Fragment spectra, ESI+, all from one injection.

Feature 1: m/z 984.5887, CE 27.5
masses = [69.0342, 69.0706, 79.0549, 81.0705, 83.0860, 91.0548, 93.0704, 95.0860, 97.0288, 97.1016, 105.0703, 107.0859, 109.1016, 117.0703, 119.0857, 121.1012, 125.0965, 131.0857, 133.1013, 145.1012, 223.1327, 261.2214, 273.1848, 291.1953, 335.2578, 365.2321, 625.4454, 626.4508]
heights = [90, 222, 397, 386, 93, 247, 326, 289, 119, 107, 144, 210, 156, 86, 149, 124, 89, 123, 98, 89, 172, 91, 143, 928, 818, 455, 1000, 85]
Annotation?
By mass alone: 145.1012 C11H13+, 133.1013 C10H13+, 131.0857 C10H11+, 125.0965 C8H13O+, 121.1012 C9H13+, 119.0857 C9H11+, 117.0703 C9H9+, 109.1016 C8H13+, 107.0859 C8H11+, 105.0703 C8H9+, 97.1016 C7H13+, 97.0288 C5H5O2+, 95.0860 C7H11+, 93.0704 C7H9+, 91.0548 C7H7+, 83.0860 C6H11+, 81.0705 C6H9+, 79.0549 C6H7+, 69.0342 C4H5O+. No confident formula. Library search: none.

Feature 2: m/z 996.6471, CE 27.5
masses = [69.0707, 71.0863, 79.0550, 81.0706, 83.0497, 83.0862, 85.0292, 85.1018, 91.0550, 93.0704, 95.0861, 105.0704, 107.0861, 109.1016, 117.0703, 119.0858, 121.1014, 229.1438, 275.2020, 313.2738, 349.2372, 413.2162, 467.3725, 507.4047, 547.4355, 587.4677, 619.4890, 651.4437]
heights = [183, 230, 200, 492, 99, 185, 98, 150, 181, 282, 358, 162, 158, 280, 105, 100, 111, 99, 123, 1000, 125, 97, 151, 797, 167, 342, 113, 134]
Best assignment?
By mass alone: 121.1014 C9H13+, 119.0858 C9H11+, 117.0703 C9H9+, 109.1016 C8H13+, 107.0861 C8H11+, 105.0704 C8H9+, 95.0861 C7H11+, 93.0704 C7H9+, 91.0550 C7H7+, 85.1018 C6H13+, 85.0292 C4H5O2+, 83.0862 C6H11+, 83.0497 C5H7O+, 81.0706 C6H9+, 79.0550 C6H7+. No confident formula. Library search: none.

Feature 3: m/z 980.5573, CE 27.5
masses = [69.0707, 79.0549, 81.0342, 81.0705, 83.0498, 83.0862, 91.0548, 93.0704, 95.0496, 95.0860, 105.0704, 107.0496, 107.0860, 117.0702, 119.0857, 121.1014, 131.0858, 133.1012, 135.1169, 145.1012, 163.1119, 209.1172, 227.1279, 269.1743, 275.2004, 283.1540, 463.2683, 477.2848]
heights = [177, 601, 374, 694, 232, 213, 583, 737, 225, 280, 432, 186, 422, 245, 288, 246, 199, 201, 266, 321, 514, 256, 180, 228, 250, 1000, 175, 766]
ann = ["C5H9+", "C6H7+", "C5H5O+", "C6H9+", "C5H7O+", "C6H11+", "C7H7+", "C7H9+", "C6H7O+", "C7H11+", "C8H9+", "C7H7O+", "C8H11+", "C9H9+", "C9H11+", "C9H13+", "C10H11+", "C10H13+", "C10H15+", "C11H13+", "C11H15O+", "C12H17O3+", "C12H19O4+", "", "C18H27O2+", "C15H23O5+", "", "C27H41O7+"]
What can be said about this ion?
Likely formula C51H78O17 ([M+NH4]+, ion C51H82NO17+).

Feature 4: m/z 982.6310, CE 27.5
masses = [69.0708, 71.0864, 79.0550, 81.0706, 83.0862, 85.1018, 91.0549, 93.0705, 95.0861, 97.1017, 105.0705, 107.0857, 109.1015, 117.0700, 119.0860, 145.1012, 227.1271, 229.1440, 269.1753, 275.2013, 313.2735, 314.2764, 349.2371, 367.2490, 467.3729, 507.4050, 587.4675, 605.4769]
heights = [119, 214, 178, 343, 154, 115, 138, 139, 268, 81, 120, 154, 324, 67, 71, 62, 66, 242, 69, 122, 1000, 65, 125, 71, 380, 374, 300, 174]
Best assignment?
By mass alone: 145.1012 C11H13+, 119.0860 C9H11+, 117.0700 C9H9+, 109.1015 C8H13+, 107.0857 C8H11+, 105.0705 C8H9+, 97.1017 C7H13+, 95.0861 C7H11+, 93.0705 C7H9+, 91.0549 C7H7+, 85.1018 C6H13+, 83.0862 C6H11+, 81.0706 C6H9+, 79.0550 C6H7+. No confident formula. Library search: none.

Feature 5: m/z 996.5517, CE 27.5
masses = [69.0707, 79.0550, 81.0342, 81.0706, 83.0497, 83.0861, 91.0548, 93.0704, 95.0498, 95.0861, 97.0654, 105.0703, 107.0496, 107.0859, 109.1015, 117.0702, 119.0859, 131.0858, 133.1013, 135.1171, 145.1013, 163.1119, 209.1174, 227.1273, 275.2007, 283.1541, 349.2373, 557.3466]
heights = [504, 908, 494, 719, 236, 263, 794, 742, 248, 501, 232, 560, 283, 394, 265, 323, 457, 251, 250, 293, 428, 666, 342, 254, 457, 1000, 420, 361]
ann = ["C5H9+", "C6H7+", "C5H5O+", "C6H9+", "C5H7O+", "C6H11+", "C7H7+", "C7H9+", "C6H7O+", "C7H11+", "C6H9O+", "C8H9+", "C7H7O+", "C8H11+", "C8H13+", "C9H9+", "C9H11+", "C10H11+", "C10H13+", "C10H15+", "C11H13+", "C11H15O+", "C12H17O3+", "", "C18H27O2+", "C15H23O5+", "C21H33O4+", ""]
Identity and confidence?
Ion formula probably C51H82NO18+.

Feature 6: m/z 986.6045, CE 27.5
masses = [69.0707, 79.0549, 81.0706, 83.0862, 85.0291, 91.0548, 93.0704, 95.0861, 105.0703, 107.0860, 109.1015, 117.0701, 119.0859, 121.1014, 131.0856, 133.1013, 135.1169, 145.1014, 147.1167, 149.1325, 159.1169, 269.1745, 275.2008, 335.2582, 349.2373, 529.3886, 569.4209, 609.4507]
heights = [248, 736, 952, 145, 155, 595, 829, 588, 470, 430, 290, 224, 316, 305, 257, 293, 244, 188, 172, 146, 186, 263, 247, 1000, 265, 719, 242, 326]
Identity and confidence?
By mass alone: 159.1169 C12H15+, 149.1325 C11H17+, 147.1167 C11H15+, 145.1014 C11H13+, 135.1169 C10H15+, 133.1013 C10H13+, 131.0856 C10H11+, 121.1014 C9H13+, 119.0859 C9H11+, 117.0701 C9H9+, 109.1015 C8H13+, 107.0860 C8H11+, 105.0703 C8H9+, 95.0861 C7H11+, 93.0704 C7H9+, 91.0548 C7H7+, 85.0291 C4H5O2+, 83.0862 C6H11+, 81.0706 C6H9+, 79.0549 C6H7+. No confident formula. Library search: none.

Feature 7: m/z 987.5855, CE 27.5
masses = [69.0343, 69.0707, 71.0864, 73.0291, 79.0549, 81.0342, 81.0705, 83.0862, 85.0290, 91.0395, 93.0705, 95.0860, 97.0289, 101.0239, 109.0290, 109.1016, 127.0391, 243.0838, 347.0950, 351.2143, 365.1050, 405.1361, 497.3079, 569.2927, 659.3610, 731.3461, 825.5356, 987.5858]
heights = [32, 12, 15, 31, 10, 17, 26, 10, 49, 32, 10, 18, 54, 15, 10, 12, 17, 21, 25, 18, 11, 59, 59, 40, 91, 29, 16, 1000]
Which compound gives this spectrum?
Losses from the precursor: C6H10O5 to 825.5356. By mass alone: 127.0391 C6H7O3+, 109.1016 C8H13+, 109.0290 C6H5O2+, 101.0239 C4H5O3+, 97.0289 C5H5O2+, 95.0860 C7H11+, 93.0705 C7H9+, 91.0395 C3H7O3+, 85.0290 C4H5O2+, 83.0862 C6H11+, 81.0705 C6H9+, 81.0342 C5H5O+, 79.0549 C6H7+, 73.0291 C3H5O2+. No confident formula. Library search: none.

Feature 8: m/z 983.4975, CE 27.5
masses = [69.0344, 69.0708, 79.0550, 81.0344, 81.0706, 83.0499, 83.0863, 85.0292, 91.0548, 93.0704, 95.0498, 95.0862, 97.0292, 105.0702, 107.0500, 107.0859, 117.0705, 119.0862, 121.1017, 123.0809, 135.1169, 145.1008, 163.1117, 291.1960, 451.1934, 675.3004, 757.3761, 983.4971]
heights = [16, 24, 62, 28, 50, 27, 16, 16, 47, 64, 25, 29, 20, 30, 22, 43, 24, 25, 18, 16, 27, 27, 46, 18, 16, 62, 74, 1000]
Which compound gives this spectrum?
By mass alone: 135.1169 C10H15+, 123.0809 C8H11O+, 121.1017 C9H13+, 119.0862 C9H11+, 117.0705 C9H9+, 107.0859 C8H11+, 107.0500 C7H7O+, 105.0702 C8H9+, 97.0292 C5H5O2+, 95.0862 C7H11+, 95.0498 C6H7O+, 93.0704 C7H9+, 91.0548 C7H7+, 85.0292 C4H5O2+, 83.0863 C6H11+, 83.0499 C5H7O+, 81.0706 C6H9+, 79.0550 C6H7+. No confident formula. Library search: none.

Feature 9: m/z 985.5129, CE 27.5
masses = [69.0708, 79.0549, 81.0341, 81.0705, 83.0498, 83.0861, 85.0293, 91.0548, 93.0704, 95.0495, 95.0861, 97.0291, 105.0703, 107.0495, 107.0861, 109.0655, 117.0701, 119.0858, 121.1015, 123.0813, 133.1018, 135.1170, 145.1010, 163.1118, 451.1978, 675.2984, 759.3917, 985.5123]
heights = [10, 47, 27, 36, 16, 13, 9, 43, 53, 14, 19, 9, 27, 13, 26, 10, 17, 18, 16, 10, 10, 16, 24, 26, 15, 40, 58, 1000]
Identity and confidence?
By mass alone: 163.1118 C11H15O+, 145.1010 C11H13+, 135.1170 C10H15+, 133.1018 C10H13+, 123.0813 C8H11O+, 121.1015 C9H13+, 119.0858 C9H11+, 117.0701 C9H9+, 109.0655 C7H9O+, 107.0861 C8H11+, 107.0495 C7H7O+, 105.0703 C8H9+, 97.0291 C5H5O2+, 95.0861 C7H11+, 95.0495 C6H7O+, 93.0704 C7H9+, 91.0548 C7H7+, 83.0861 C6H11+, 83.0498 C5H7O+, 81.0705 C6H9+, 81.0341 C5H5O+, 79.0549 C6H7+. No confident formula. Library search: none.

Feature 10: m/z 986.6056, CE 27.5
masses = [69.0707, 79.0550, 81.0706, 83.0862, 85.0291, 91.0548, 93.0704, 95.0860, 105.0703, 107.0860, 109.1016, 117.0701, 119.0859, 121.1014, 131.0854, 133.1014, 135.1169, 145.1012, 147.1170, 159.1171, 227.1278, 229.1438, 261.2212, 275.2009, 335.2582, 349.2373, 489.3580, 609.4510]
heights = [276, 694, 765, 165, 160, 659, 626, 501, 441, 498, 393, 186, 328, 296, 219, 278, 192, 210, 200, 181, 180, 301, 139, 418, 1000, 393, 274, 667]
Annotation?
By mass alone: 159.1171 C12H15+, 147.1170 C11H15+, 145.1012 C11H13+, 135.1169 C10H15+, 133.1014 C10H13+, 131.0854 C10H11+, 121.1014 C9H13+, 119.0859 C9H11+, 117.0701 C9H9+, 109.1016 C8H13+, 107.0860 C8H11+, 105.0703 C8H9+, 95.0860 C7H11+, 93.0704 C7H9+, 91.0548 C7H7+, 85.0291 C4H5O2+, 83.0862 C6H11+, 81.0706 C6H9+, 79.0550 C6H7+. No confident formula. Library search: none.

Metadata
Species named by the depositors: Lygodium japonicum
MS platform: Q Exactive
Title: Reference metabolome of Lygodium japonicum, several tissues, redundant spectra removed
